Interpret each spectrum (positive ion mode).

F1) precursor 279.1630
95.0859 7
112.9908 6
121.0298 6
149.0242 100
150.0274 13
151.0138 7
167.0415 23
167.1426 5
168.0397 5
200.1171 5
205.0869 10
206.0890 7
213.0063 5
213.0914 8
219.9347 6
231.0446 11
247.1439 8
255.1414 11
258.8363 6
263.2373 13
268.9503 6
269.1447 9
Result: By mass alone: 95.0859 C7H11+. No confident formula. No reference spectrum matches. Observed at 365 s.

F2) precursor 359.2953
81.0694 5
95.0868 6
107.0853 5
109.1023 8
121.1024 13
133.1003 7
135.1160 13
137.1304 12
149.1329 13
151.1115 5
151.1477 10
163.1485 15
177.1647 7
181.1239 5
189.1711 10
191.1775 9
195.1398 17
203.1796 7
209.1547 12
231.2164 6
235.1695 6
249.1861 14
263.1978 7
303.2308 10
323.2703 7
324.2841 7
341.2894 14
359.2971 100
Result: Composition C24H39O2+; not identified further. Observed at 364 s.
Assigned peaks: m/z 81.0694 C6H9+; m/z 95.0868 C7H11+; m/z 107.0853 C8H11+; m/z 109.1023 C8H13+; m/z 121.1024 C9H13+; m/z 133.1003 C10H13+; m/z 135.1160 C10H15+; m/z 149.1329 C11H17+; m/z 151.1115 C10H15O+; m/z 151.1477 C11H19+; m/z 163.1485 C12H19+ (C12H20O2 lost); m/z 177.1647 C13H21+ (C11H18O2 lost); m/z 203.1796 C15H23+ (C9H16O2 lost); m/z 209.1547 C13H21O2+ (C11H18 lost); m/z 235.1695 C15H23O2+ (C9H16 lost); m/z 249.1861 C16H25O2+ (C8H14 lost); m/z 303.2308 C20H31O2+ (C4H8 lost); m/z 359.2971 precursor

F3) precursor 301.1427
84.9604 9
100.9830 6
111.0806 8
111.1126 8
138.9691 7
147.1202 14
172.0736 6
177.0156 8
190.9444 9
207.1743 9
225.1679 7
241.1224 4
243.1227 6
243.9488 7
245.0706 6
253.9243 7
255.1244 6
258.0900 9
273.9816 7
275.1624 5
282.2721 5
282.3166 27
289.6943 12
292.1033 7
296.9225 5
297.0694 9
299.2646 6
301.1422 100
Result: Ion formula probably C16H22NaO4+. This scan alone may not settle the call. Observed at 365 s.

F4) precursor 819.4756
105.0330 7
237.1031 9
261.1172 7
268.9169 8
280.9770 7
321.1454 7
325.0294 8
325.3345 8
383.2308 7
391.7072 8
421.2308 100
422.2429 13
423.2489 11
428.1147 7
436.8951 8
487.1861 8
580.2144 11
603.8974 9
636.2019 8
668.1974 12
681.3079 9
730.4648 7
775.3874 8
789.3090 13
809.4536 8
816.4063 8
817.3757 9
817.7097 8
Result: Ion formula probably C36H78NaO14P2+. This scan alone may not settle the call. Observed at 358 s.
Assigned peaks: m/z 105.0330 C7H5O+; m/z 487.1861 C17H38NaO10P2+

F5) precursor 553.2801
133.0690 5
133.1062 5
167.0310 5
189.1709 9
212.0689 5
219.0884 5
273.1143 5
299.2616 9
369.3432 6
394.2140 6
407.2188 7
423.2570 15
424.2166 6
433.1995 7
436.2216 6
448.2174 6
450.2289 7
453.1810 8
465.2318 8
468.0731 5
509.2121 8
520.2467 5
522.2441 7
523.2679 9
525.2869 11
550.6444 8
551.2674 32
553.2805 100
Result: Neutral losses: CO to 525.2869, CH2O to 523.2679, C6H10O4 to 407.2188. No confident formula. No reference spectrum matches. Observed at 366 s.

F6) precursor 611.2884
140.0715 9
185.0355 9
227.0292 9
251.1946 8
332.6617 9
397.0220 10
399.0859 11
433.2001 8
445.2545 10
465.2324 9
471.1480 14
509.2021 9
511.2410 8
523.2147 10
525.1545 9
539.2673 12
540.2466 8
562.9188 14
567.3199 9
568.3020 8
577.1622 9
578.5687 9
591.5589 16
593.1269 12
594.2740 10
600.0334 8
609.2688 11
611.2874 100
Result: Composition C35H39N4O6+; not identified further. This scan alone may not settle the call. Observed at 359 s.

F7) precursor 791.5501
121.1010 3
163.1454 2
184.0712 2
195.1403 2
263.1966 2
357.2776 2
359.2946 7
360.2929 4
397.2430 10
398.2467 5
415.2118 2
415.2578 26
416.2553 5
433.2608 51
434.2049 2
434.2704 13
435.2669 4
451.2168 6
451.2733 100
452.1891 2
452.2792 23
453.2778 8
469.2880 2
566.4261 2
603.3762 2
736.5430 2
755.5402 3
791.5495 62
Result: Ion formula probably C44H81NaO8P+. Another ion of the same compound would help confirm this. Observed at 368 s.

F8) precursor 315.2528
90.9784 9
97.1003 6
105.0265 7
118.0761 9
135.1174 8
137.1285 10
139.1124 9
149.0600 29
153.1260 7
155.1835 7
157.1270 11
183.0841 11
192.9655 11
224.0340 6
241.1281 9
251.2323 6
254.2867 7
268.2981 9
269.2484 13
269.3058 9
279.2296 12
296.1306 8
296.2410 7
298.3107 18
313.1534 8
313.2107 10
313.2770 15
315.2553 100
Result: Likely formula C18H34O4 ([M+H]+, ion C18H35O4+). Observed at 360 s.

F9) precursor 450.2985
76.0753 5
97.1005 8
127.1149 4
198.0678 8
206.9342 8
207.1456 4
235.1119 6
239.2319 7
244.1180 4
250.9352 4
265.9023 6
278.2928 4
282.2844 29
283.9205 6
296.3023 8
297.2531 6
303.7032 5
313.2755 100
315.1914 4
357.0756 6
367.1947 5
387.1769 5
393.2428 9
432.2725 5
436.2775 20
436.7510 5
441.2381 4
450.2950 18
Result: Ion formula probably C22H45NO6P+. Observed at 359 s.
Assigned peaks: m/z 76.0753 C3H10NO+; m/z 97.1005 C7H13+; m/z 313.2755 C19H37O3+ (C3H8NO3P lost); m/z 450.2950 precursor

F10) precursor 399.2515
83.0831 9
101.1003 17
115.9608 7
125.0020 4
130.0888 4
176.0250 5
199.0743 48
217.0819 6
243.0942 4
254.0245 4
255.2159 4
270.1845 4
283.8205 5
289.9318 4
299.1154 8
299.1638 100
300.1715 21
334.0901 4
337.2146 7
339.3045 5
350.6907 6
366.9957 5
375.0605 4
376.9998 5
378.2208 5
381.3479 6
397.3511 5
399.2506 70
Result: Tentatively Tri(butoxyethyl)phosphate, CCCCOCCOP(=O)(OCCOCCCC)OCCOCCCC or a related isomer (C18H39O7P, [M+H]+). Class: Organic phosphoric acids and derivatives. This scan alone may not settle the call. Observed at 357 s.
Candidates for C18H39O7P [M+H]+, with the chance of each: Tri(butoxyethyl)phosphate, CCCCOCCOP(=O)(OCCOCCCC)OCCOCCCC 0.63; tris[1-(2-methylpropoxy)ethyl] phosphate, CC(C)COC(C)OP(=O)(OC(C)OCC(C)C)OC(C)OCC(C)C 0.06; not listed 0.31
Assigned peaks: m/z 217.0819 C6H18O6P+ (C12H22O lost); m/z 299.1638 C12H28O6P+ (C6H12O lost); m/z 337.2146 C16H34O5P+ (C2H6O2 lost); m/z 399.2506 precursor

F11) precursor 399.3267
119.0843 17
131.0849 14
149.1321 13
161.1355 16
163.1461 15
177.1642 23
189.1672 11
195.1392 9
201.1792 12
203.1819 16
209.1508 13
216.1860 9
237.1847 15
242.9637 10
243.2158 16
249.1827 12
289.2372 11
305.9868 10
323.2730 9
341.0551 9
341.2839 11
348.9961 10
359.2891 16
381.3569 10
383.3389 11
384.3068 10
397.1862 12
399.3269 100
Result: Ion formula probably C27H43O2+. Observed at 372 s.

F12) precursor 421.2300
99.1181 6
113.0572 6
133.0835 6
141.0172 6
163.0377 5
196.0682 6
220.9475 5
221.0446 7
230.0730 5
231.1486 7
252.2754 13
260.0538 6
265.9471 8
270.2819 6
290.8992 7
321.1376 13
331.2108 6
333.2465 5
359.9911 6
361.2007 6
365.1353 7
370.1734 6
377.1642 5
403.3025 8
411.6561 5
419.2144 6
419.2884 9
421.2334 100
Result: Ion formula probably C18H39NaO7P+. This scan alone may not settle the call. Observed at 359 s.

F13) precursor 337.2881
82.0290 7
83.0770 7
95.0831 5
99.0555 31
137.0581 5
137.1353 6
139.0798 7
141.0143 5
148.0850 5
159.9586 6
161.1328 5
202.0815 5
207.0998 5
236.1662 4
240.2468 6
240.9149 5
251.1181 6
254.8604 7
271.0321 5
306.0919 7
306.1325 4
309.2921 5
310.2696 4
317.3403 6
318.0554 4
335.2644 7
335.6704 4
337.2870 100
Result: Ion formula probably C20H37N2O2+. This scan alone may not settle the call. Observed at 372 s.

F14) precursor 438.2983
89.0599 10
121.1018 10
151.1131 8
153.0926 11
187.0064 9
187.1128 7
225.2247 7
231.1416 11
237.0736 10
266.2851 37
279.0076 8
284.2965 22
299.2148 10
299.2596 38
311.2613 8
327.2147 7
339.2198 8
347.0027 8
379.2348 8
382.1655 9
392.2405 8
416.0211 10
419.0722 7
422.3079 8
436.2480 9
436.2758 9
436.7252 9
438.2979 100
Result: Composition C21H45NO6P+; not identified further. This scan alone may not settle the call. Observed at 365 s.

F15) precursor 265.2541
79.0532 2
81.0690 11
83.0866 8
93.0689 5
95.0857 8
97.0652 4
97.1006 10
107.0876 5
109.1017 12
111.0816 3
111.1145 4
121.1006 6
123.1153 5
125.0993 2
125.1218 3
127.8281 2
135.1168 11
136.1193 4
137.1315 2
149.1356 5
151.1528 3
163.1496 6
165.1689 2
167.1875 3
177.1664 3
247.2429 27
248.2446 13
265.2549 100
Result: Composition C18H33O+; not identified further. Observed at 380 s.
Assigned peaks: m/z 79.0532 C6H7+ (C12H26O lost); m/z 81.0690 C6H9+ (C12H24O lost); m/z 83.0866 C6H11+ (C12H22O lost); m/z 93.0689 C7H9+ (C11H24O lost); m/z 95.0857 C7H11+ (C11H22O lost); m/z 97.0652 C6H9O+ (C12H24 lost); m/z 97.1006 C7H13+ (C11H20O lost); m/z 109.1017 C8H13+ (C10H20O lost); m/z 111.0816 C7H11O+ (C11H22 lost); m/z 121.1006 C9H13+ (C9H20O lost); m/z 135.1168 C10H15+ (C8H18O lost); m/z 137.1315 C10H17+ (C8H16O lost); m/z 247.2429 C18H31+ (H2O lost); m/z 265.2549 precursor

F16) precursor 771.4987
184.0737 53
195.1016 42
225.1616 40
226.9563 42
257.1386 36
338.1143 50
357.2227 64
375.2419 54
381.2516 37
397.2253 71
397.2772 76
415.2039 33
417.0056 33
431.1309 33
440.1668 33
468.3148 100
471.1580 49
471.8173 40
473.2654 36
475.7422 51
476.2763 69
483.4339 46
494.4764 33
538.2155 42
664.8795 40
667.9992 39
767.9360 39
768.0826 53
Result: Ion formula probably C40H72N2O10P+. This scan alone may not settle the call. Observed at 374 s.
Assigned peaks: m/z 184.0737 C5H15NO4P+; m/z 195.1016 C11H15O3+; m/z 257.1386 C13H21O5+; m/z 338.1143 C16H21NO5P+; m/z 440.1668 C17H31NO10P+; m/z 476.2763 C23H43NO7P+

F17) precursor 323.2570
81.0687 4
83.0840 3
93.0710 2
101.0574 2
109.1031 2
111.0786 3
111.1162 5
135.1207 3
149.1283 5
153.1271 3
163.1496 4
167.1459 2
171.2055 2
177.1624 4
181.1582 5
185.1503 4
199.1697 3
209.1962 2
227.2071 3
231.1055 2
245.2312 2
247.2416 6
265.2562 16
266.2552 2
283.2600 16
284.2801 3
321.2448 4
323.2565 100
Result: Composition C20H35O3+; not identified further. This scan alone may not settle the call. Observed at 381 s.

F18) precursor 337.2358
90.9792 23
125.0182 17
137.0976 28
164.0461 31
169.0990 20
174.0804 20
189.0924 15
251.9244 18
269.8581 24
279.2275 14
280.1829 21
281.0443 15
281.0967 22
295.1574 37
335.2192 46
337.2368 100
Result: Composition C20H33O4+; not identified further. This scan alone may not settle the call. Observed at 360 s.

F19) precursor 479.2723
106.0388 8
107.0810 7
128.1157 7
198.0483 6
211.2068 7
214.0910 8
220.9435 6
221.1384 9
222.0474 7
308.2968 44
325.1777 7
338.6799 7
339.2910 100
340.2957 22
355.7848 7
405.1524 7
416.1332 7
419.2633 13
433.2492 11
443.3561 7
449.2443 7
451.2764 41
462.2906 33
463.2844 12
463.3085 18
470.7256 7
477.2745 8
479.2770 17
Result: Neutral losses: CO to 451.2764. By mass alone: 107.0810 C3H11N2O2+. No confident formula. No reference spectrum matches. Observed at 370 s.

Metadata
Sample origin: Homo sapiens
Instrument: impact
Clinical group: healthy
Method: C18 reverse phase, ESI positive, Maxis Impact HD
Extract: ethanol-water (9:1)
Time: day 12
Material: feces
Study: Malawi Legume Study
